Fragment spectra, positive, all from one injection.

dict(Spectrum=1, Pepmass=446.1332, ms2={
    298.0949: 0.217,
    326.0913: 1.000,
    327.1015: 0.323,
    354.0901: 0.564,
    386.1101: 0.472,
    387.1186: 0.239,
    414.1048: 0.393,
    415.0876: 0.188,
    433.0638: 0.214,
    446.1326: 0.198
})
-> Best ion formula, uncertain: C24H20N3O6+. A better scan would help confirm this. Confidence 0.67. Elutes at 3.7 min.
Annotated peaks: 326.0913 = C20H12N3O2+ | 327.1015 = C22H15O3+ | 354.0901 = C21H12N3O3+ loss of C3H8O3 | 446.1326 = C24H20N3O6+ precursor
Chance of each structure for C24H19N3O6 [M+H]+: COC(=O)C(=O)c1c(C(=O)OC)nc2[nH]n(-c3ccccc3)c(=O)c2c1Cc1ccccc1 11% | Lycogarbin-A, COC(=O)c1[nH]c(C(=O)OC)c(-c2c[nH]c3ccc(O)cc23)c1-c1c[nH]c2ccc(O)cc12 10% | COC(=O)c1ccccc1Nc1cc2c(cc1Nc1ccccc1C(=O)OC)C(=O)NC2=O 3% | something else 76%

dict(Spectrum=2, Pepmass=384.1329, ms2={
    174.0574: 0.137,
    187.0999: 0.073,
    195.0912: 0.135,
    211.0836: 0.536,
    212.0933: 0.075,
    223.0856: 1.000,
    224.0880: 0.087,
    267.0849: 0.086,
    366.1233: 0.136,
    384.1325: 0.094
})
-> Precursor loses H2O to 366.1233. No formula scored well. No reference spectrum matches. Elutes at 3.8 min.

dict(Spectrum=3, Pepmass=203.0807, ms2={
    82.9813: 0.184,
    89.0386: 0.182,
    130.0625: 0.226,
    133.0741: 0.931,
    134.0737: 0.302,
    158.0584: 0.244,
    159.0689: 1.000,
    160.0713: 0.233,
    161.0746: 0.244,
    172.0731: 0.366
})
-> Precursor loses CH3NO to 158.0584. Small ions: 89.0386 C7H5+. No formula scored well. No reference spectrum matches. Elutes at 3.9 min.

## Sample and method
Species named by the depositors: Homo sapiens
Acquired on: maXis
Preparation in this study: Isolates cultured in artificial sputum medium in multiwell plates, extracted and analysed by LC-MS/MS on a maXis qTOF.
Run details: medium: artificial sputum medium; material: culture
Title: CF Strains ASM Media
Keywords: Cystic Fibrosis, isolates, pathogen
MassIVE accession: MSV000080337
